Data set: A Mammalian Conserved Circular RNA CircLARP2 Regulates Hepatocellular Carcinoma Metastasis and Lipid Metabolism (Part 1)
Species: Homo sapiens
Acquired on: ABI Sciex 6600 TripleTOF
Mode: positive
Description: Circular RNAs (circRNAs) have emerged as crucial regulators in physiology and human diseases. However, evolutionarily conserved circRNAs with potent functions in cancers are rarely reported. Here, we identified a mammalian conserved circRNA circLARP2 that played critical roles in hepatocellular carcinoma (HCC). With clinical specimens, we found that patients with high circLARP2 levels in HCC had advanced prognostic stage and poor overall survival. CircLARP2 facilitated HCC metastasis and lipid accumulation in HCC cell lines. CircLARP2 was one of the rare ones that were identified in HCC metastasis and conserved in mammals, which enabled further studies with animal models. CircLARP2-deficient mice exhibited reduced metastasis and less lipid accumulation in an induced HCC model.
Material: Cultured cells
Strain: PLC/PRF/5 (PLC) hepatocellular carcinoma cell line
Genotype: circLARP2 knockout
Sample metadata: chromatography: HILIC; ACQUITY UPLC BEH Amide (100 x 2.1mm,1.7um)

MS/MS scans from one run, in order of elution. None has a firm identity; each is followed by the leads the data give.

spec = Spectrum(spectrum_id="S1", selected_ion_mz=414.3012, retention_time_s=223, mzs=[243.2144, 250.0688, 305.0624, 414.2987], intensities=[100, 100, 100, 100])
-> Tentative composition C26H40NO3+. A better scan would help confirm this.

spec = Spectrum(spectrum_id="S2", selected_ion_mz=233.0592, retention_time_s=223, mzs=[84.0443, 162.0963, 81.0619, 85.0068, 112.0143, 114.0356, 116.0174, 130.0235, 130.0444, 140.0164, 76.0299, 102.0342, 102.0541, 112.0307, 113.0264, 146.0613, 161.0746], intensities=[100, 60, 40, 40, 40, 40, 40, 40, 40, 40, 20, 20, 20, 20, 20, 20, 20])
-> Composition C8H13N2O4S+; not identified further. Likely class: Carboxylic acids and derivatives. A better scan would help confirm this. The spectrum may be mixed.
Fragment ions: 84.0443 C4H6NO+; 102.0342 C7H4N+; 102.0541 C4H8NO2+; 116.0174 C4H6NOS+; 140.0164 C6H6NOS+; 161.0746 C6H13N2OS+

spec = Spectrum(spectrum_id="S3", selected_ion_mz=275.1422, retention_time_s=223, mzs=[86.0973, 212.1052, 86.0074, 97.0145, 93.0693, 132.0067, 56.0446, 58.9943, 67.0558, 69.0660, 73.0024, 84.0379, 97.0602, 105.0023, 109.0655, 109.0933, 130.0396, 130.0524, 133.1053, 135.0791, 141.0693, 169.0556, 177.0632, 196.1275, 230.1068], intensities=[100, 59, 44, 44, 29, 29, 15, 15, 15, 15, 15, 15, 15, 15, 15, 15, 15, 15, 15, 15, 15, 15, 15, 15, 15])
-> Ion C12H23N2O3S+, likely [M+H]+ of C12H22N2O3S; structure open. Likely class: Carboxylic acids and derivatives. A better scan would help confirm this.
Fragment ions: 58.9943 C2H3S+; 86.0973 C5H12N+; 93.0693 C7H9+; 109.0655 C7H9O+; 133.1053 C7H17S+; 135.0791 C9H11O+; 141.0693 C11H9+
Chance of each structure for C12H22N2O3S [M+H]+: NC(=O)CCCCCCCC1NC(C(=O)O)CS1 (in silico) (0.11); none of these (0.89)

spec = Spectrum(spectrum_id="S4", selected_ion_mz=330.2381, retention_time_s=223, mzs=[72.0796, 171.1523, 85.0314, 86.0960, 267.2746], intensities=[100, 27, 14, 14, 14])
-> Ion C16H32N3O4+, likely [M+H]+ of C16H31N3O4; structure open. A better scan would help confirm this.
Fragment ions: 72.0796 C4H10N+; 86.0960 C5H12N+
Chance of each structure for C16H31N3O4 [M+H]+: Val-Val-Leu, CC(C)CC(NC(=O)C(NC(=O)C(N)C(C)C)C(C)C)C(=O)O (0.26); Val-Val-Ile, CCC(C)C(NC(=O)C(NC(=O)C(N)C(C)C)C(C)C)C(=O)O (0.16); none of these (0.58)

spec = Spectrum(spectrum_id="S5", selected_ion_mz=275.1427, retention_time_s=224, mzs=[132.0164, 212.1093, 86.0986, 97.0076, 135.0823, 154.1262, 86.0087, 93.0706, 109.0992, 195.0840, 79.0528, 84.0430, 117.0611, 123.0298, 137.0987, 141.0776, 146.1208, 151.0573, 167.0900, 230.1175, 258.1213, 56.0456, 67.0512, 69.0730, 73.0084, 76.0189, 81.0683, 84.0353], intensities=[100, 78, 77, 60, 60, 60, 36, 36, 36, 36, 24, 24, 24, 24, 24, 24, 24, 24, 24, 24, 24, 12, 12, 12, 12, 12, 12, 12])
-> Composition C12H23N2O3S+; not identified further. A better scan would help confirm this.

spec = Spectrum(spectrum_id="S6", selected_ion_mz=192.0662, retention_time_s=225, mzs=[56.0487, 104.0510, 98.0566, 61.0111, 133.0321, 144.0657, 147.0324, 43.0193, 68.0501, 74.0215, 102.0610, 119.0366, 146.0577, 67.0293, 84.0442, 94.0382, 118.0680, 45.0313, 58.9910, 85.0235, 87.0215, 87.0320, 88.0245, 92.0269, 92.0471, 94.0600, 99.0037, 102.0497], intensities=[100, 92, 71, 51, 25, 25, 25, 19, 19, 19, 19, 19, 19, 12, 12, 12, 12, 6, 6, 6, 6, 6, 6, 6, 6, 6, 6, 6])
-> Small ions: 84.0442 C4H6NO+, 68.0501 C4H6N+, 67.0293 C3H3N2+, 56.0487 C3H6N+.

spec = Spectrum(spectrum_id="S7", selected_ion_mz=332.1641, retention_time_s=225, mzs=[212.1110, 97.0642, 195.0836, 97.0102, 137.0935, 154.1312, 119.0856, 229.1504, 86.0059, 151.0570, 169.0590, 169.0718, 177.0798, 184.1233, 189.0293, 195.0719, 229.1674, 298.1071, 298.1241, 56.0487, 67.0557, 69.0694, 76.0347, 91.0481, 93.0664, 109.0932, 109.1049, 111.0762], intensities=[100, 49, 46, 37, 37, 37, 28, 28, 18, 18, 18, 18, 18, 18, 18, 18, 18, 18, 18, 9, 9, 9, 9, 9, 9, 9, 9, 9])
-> Small ions: 119.0856 C9H11+, 69.0694 C5H9+, 56.0487 C3H6N+. Formula candidates: C14H26N3O4S+ 0.14.

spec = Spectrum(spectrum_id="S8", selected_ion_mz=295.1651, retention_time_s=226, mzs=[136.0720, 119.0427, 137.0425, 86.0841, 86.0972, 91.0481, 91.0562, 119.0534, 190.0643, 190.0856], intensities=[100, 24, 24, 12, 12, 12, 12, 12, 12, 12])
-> [M+H]+ of C15H22N2O4; probably H-Tyr-Leu-OH, CC(C)CC(NC(=O)C(N)Cc1ccc(O)cc1)C(=O)O or a near isomer. Likely class: Carboxylic acids and derivatives. A better scan would help confirm this.
Fragment ions: 86.0972 C5H12N+; 190.0856 C11H12NO2+
Chance of each structure for C15H22N2O4 [M+H]+: H-Tyr-Leu-OH, CC(C)CC(NC(=O)C(N)Cc1ccc(O)cc1)C(=O)O (0.36); H-Tyr-Ile-OH, CCC(C)C(NC(=O)C(N)Cc1ccc(O)cc1)C(=O)O (0.08); none of these (0.56)

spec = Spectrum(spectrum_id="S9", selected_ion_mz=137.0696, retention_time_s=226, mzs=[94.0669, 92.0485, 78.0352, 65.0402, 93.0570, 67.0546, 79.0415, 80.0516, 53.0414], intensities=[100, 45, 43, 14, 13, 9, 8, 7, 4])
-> Composition C7H9N2O+; not identified further.

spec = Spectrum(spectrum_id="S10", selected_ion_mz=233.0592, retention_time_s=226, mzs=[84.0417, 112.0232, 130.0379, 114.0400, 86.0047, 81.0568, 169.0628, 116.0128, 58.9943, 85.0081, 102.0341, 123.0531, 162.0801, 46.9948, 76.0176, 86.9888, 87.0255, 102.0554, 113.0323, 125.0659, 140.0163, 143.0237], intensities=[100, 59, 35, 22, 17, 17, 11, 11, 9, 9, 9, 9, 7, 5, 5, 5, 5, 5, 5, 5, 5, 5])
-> Tentative composition C8H13N2O4S+.

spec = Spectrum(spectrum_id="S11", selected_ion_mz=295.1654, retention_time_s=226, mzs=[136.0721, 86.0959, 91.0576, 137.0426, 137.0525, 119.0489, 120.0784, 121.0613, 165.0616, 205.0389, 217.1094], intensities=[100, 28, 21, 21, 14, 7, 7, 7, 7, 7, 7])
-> [M+H]+ of C15H22N2O4; probably H-Tyr-Leu-OH, CC(C)CC(NC(=O)C(N)Cc1ccc(O)cc1)C(=O)O or a near isomer. Likely class: Carboxylic acids and derivatives.
Fragment ions: 86.0959 C5H12N+; 119.0489 C8H7O+; 121.0613 C3H9N2O3+
Chance of each structure for C15H22N2O4 [M+H]+: H-Tyr-Leu-OH, CC(C)CC(NC(=O)C(N)Cc1ccc(O)cc1)C(=O)O (0.38); H-Tyr-Ile-OH, CCC(C)C(NC(=O)C(N)Cc1ccc(O)cc1)C(=O)O (0.09); none of these (0.53)

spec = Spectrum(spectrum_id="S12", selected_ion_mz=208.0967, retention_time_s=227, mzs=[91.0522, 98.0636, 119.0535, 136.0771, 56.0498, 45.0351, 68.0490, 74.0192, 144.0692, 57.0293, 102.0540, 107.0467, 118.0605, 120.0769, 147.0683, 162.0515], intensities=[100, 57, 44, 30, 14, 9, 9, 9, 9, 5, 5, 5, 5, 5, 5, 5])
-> Composition C11H14NO3+; not identified further. A better scan would help confirm this. Much of the strong signal is not assigned to this ion.

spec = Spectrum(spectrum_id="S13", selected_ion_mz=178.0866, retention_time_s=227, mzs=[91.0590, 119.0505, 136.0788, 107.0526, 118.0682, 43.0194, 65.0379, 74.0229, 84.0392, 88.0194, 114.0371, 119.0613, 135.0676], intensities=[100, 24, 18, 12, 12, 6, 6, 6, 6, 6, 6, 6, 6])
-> Tentative composition C10H12NO2+. Much of the strong signal is not assigned to this ion.

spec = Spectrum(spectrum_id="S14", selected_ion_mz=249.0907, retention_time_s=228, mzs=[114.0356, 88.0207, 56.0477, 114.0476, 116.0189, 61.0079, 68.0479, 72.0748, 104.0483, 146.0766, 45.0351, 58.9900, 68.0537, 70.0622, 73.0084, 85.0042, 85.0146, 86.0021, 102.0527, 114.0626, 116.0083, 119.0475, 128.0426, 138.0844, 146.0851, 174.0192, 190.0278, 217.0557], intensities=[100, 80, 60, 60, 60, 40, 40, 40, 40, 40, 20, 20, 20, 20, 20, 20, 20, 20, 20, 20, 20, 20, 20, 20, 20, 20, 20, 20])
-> Tentative composition C9H17N2O4S+. A better scan would help confirm this.

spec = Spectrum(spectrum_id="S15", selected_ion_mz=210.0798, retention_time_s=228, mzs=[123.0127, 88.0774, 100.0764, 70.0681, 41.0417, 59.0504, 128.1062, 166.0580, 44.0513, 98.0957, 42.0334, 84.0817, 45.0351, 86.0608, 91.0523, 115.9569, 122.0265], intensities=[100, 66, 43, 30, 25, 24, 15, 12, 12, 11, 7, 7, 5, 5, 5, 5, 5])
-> Small ions: 100.0764 C5H10NO+, 98.0957 C6H12N+, 86.0608 C4H8NO+, 84.0817 C5H10N+, 42.0334 C2H4N+.

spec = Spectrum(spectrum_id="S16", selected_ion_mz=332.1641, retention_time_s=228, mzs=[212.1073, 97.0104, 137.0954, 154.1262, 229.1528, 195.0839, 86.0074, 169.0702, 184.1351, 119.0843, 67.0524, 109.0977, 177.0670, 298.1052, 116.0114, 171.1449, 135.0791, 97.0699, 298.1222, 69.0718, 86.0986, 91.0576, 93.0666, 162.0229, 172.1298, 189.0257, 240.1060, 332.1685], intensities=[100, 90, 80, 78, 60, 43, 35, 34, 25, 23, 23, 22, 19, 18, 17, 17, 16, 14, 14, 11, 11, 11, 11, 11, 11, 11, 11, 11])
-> Not annotated.

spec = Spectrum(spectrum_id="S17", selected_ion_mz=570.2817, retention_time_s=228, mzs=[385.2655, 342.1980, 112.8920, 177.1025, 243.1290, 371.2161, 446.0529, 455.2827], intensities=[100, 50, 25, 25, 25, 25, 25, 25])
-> A weak lead: LPS 22:6, C28H44NO9P, [M+H]+. The spectrum may be mixed.
Fragment ions: 371.2161 C16H36O7P+

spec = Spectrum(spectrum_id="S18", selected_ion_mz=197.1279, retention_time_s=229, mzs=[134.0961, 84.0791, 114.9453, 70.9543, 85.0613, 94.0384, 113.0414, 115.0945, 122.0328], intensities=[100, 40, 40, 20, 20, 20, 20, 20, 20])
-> Tentative composition C10H17N2O2+. Much of the strong signal is not assigned to this ion.

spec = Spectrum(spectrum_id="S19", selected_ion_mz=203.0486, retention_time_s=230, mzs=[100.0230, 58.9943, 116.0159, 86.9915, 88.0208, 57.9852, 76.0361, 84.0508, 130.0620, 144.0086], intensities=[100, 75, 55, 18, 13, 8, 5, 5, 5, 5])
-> Tentative composition C7H11N2O3S+. This spectrum alone may not be enough to confirm it.
Fragment ions: 58.9943 C2H3S+; 88.0208 C3H6NS+; 116.0159 C4H6NOS+
Chance of each structure for C7H10N2O3S [M+H]+: CC1=NC(C(=O)NCC(=O)O)CS1 (in silico) (0.10); none of these (0.90)
